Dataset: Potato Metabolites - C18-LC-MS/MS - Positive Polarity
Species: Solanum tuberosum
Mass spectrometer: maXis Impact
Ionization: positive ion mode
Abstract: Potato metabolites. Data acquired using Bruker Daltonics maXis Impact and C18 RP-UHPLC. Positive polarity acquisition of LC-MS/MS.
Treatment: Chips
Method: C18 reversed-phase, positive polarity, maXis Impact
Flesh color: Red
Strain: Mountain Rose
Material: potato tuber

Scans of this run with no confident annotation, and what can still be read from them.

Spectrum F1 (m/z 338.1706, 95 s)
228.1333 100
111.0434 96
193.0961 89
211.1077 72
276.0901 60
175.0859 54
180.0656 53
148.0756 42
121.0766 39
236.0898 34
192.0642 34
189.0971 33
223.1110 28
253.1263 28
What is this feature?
Formula candidates: C16H24N3O5+, score 0.70. If right, neutral C16H23N3O5, [M+H]+. Under C16H24N3O5+: fragments: 236.0898 C12H14NO4+, 228.1333 C10H18N3O3+, 211.1077 C10H15N2O3+, 193.0961 C10H13N2O2+, 192.0642 C10H10NO3+, 180.0656 C9H10NO3+, 175.0859 C10H11N2O+, 148.0756 C9H10NO+, 121.0766 C7H9N2+, 111.0434 C6H7O2+.

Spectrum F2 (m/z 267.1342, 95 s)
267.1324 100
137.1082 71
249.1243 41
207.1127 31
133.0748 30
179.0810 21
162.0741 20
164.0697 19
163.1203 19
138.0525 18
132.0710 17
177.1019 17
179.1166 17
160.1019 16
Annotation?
Tentative composition C13H19N2O4+. Another ion of the same compound would help confirm this.
Peak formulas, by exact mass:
  133.0748 C8H9N2+ loss of C5H10O4
  137.1082 C8H13N2+ loss of C5H6O4
  164.0697 C9H10NO2+ loss of C4H9NO2
  177.1019 C10H13N2O+ loss of C3H6O3
  179.0810 C9H11N2O2+ loss of C4H8O2
  179.1166 C10H15N2O+ loss of C3H4O3
  207.1127 C11H15N2O2+ loss of C2H4O2
  249.1243 C13H17N2O3+ loss of H2O
  267.1324 C13H19N2O4+ (precursor)

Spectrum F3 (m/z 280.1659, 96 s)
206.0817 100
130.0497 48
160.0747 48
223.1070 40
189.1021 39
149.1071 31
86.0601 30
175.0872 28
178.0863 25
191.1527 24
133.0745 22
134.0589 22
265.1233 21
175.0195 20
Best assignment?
Losses from the precursor: C3H9NO2 to 189.1021. By mass alone: 149.1071 C9H13N2+, 130.0497 C5H8NO3+, 86.0601 C4H8NO+. Formula candidates: C14H22N3O3+, score 0.43.
